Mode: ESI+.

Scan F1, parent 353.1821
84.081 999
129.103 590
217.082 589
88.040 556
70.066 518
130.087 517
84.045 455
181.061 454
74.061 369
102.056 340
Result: Small ions: 102.056 C4H8NO2+, 88.040 C3H6NO2+, 84.081 C5H10N+, 84.045 C4H6NO+, 74.061 C3H8NO+, 70.066 C4H8N+. Often a marker: 84.081 (lysine or pipecolate immonium), 84.045 (glutamate or glutamine fragment), 70.066 (proline immonium); isomers are possible. Tentative formulas, best first: C16H25N4O5+, score 0.29. Eluted at 6.5 min.

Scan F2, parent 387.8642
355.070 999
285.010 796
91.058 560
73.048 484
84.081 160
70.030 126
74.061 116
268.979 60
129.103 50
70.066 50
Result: Small ions: 84.081 C5H10N+, 74.061 C3H8NO+, 70.066 C4H8N+, 70.030 C3H4NO+. Often a marker: 84.081 (lysine or pipecolate immonium); isomers are possible. Eluted at 6.6 min.

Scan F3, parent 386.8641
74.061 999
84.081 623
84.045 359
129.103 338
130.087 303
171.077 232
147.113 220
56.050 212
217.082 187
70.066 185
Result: Small ions: 171.077 C7H11N2O3+, 147.113 C6H15N2O2+, 84.081 C5H10N+, 84.045 C4H6NO+, 74.061 C3H8NO+, 70.066 C4H8N+, 56.050 C3H6N+. Often a marker: 84.081 (lysine or pipecolate immonium), 84.045 (glutamate or glutamine fragment), 70.066 (proline immonium); isomers are possible. Eluted at 6.6 min.

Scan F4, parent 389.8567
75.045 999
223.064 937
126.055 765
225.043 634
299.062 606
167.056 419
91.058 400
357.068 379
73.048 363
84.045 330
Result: Small ions: 84.045 C4H6NO+, 75.045 C3H7O2+. Often a marker: 84.045 (glutamate or glutamine fragment); isomers are possible. Eluted at 6.6 min.

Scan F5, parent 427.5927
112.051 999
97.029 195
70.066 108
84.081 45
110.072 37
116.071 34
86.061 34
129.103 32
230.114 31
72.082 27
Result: Small ions: 112.051 C4H6N3O+, 97.029 C5H5O2+, 70.066 C4H8N+. Eluted at 6.6 min.

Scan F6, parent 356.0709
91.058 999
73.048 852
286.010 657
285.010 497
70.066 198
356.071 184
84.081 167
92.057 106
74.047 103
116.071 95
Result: Small ions: 116.071 C5H10NO2+, 84.081 C5H10N+, 70.066 C4H8N+. Often a marker: 84.081 (lysine or pipecolate immonium), 70.066 (proline immonium); isomers are possible. Eluted at 6.6 min.

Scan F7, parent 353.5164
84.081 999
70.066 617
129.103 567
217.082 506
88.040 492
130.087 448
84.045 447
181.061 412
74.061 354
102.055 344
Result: Small ions: 102.055 C4H8NO2+, 88.040 C3H6NO2+, 84.081 C5H10N+, 84.045 C4H6NO+, 74.061 C3H8NO+, 70.066 C4H8N+. Often a marker: 84.081 (lysine or pipecolate immonium), 84.045 (glutamate or glutamine fragment), 70.066 (proline immonium); isomers are possible. Eluted at 6.6 min.

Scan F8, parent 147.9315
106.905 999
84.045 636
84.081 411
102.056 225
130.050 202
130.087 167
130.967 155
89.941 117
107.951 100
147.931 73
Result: Unassigned. Eluted at 6.7 min.

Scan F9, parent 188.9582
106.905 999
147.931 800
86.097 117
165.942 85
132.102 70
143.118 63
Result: Reads as inorganic or metal-containing ion. Eluted at 6.7 min.

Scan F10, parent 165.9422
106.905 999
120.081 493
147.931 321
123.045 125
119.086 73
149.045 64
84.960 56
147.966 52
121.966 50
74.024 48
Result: Mass differences fit H2O to 147.931. Eluted at 6.7 min.

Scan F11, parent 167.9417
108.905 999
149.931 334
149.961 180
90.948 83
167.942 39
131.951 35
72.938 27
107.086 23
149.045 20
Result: Reads as inorganic or metal-containing ion. Eluted at 6.7 min.

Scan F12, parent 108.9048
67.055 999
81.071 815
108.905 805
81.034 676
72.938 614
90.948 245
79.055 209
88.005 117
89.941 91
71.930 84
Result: No annotation. Eluted at 6.7 min.

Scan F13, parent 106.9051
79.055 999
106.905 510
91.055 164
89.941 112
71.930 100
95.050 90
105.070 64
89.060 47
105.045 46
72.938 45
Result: No confident match or formula. Eluted at 6.7 min.

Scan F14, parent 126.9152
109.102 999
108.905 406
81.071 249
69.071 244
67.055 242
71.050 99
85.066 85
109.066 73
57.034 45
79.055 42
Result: Mass differences fit H2O to 108.905. Eluted at 6.7 min.

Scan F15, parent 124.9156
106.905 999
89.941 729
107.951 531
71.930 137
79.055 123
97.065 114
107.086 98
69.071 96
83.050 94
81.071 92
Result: Mass differences fit H2O to 106.905. Eluted at 6.7 min.

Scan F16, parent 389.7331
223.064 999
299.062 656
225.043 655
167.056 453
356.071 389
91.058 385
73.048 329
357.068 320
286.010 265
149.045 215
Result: No confident match or formula. Eluted at 6.8 min.

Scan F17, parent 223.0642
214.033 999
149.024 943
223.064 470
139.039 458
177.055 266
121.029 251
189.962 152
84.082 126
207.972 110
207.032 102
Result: Small ions: 84.082 C5H10N+. Eluted at 6.9 min.

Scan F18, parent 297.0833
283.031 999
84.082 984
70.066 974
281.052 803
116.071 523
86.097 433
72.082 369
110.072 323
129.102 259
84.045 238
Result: Small ions: 116.071 C5H10NO2+, 110.072 C5H8N3+, 86.097 C5H12N+, 84.082 C5H10N+, 84.045 C4H6NO+, 72.082 C4H10N+, 70.066 C4H8N+. Often a marker: 110.072 (histidine immonium), 86.097 (leucine or isoleucine immonium), 84.082 (lysine or pipecolate immonium); isomers are possible. Eluted at 6.9 min.

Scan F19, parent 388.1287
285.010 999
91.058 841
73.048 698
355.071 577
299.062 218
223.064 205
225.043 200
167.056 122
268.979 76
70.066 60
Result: Reads as siloxane background ion. Eluted at 6.9 min.

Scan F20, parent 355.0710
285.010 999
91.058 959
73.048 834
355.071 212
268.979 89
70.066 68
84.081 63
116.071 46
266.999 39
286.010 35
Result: Reads as siloxane background ion. Eluted at 6.9 min.

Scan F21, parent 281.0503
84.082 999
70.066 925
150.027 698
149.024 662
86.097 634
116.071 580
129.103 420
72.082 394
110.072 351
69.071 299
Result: Small ions: 72.082 C4H10N+, 70.066 C4H8N+, 69.071 C5H9+. Often a marker: 70.066 (proline immonium); isomers are possible. Eluted at 6.9 min.

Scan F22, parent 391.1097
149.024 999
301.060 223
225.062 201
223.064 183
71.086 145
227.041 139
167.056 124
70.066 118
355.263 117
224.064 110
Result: Small ions: 71.086 C5H11+, 70.066 C4H8N+. Eluted at 7.0 min.

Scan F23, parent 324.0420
112.051 999 C4H6N3O+ (*n1ccc(N)nc1=O)
70.066 282 C4H8N+
114.067 218 C4H8N3O+
116.071 182 C5H10NO2+
84.081 171 C5H10N+
213.124 93
110.072 90 C5H8N3+
72.082 88 C4H10N+
81.034 87 C5H5O+
86.097 84 C5H12N+
Result: [M+H]+ of C9H14N3O6PS, probably Nc1ccn(C2CC(O)C(COP(O)(O)=S)O2)c(=O)n1. Eluted at 7.0 min.

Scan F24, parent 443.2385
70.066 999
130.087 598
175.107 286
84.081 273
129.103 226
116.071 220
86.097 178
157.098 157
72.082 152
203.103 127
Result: Small ions: 116.071 C5H10NO2+, 86.097 C5H12N+, 84.081 C5H10N+, 72.082 C4H10N+, 70.066 C4H8N+. Often a marker: 86.097 (leucine or isoleucine immonium), 84.081 (lysine or pipecolate immonium), 70.066 (proline immonium); isomers are possible. Eluted at 7.0 min.

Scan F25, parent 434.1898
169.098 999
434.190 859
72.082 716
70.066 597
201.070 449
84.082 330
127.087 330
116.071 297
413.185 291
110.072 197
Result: Tentative formulas, best first: C25H28N3O2S+, score 0.52. The first would be C25H27N3O2S as [M+H]+. Under C25H28N3O2S+: assigned ions: 169.098 C8H13N2O2+, 127.087 C6H11N2O+, 116.071 C5H10NO2+, 110.072 C5H8N3+, 84.082 C5H10N+, 72.082 C4H10N+, 70.066 C4H8N+. Eluted at 7.1 min.

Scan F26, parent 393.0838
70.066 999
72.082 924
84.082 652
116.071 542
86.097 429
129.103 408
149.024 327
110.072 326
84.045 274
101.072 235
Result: Small ions: 129.103 C6H13N2O+, 116.071 C5H10NO2+, 110.072 C5H8N3+, 101.072 C4H9N2O+, 86.097 C5H12N+, 84.082 C5H10N+, 84.045 C4H6NO+, 72.082 C4H10N+, 70.066 C4H8N+. Often a marker: 110.072 (histidine immonium), 86.097 (leucine or isoleucine immonium), 84.082 (lysine or pipecolate immonium); isomers are possible. Tentative formulas, best first: C19H13N4O6+, score 0.30. Eluted at 7.1 min.

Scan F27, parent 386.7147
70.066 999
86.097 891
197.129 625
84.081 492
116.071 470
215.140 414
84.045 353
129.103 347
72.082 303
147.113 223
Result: Small ions: 147.113 C6H15N2O2+, 129.103 C6H13N2O+, 116.071 C5H10NO2+, 86.097 C5H12N+, 84.081 C5H10N+, 84.045 C4H6NO+, 72.082 C4H10N+, 70.066 C4H8N+. Often a marker: 84.081 (lysine or pipecolate immonium), 84.045 (glutamate or glutamine fragment), 70.066 (proline immonium); isomers are possible. Eluted at 7.1 min.

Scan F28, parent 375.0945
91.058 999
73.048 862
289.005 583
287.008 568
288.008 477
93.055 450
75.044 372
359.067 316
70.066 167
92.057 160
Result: Small ions: 93.055 C3H9O3+, 75.044 C3H7O2+, 70.066 C4H8N+. Often a marker: 70.066 (proline immonium); isomers are possible. Eluted at 7.1 min.

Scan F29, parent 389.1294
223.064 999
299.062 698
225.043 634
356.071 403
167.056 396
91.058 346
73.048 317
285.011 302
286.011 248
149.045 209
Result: Small ions: 149.045 C5H9O5+. Eluted at 7.2 min.

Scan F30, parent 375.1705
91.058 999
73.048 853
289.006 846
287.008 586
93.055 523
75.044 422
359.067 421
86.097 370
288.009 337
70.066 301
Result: Small ions: 93.055 C3H9O3+, 86.097 C5H12N+, 75.044 C3H7O2+, 70.066 C4H8N+. Often a marker: 86.097 (leucine or isoleucine immonium), 70.066 (proline immonium); isomers are possible. Eluted at 7.2 min.

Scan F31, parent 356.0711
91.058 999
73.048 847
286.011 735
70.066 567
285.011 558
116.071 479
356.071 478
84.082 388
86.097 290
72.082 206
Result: Small ions: 116.071 C5H10NO2+, 86.097 C5H12N+, 84.082 C5H10N+, 72.082 C4H10N+, 70.066 C4H8N+. Often a marker: 84.082 (lysine or pipecolate immonium), 70.066 (proline immonium); isomers are possible. Eluted at 7.2 min.

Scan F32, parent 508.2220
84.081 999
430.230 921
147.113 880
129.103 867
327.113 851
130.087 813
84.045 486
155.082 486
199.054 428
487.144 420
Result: Small ions: 147.113 C6H15N2O2+, 84.081 C5H10N+, 84.045 C4H6NO+. Often a marker: 84.081 (lysine or pipecolate immonium), 84.045 (glutamate or glutamine fragment); isomers are possible. Eluted at 7.3 min.

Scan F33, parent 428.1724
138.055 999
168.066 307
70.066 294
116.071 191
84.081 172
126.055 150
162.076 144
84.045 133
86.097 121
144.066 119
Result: Small ions: 144.066 C6H10NO3+, 116.071 C5H10NO2+, 86.097 C5H12N+, 84.081 C5H10N+, 84.045 C4H6NO+, 70.066 C4H8N+. Often a marker: 84.081 (lysine or pipecolate immonium), 70.066 (proline immonium); isomers are possible. Eluted at 7.3 min.

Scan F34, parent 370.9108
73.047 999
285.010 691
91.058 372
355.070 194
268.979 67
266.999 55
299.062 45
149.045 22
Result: Reads as siloxane background ion. Eluted at 7.3 min.

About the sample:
Source: Mus musculus
Acquired on: Q-Exactive
Study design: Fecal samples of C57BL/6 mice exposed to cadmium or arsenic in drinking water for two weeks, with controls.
Method: nanoLC Q-Exactive positive DDA
Material: feces
Time: 2 weeks exposure
Strain: C57BL/6
Medium: drinking water
Project: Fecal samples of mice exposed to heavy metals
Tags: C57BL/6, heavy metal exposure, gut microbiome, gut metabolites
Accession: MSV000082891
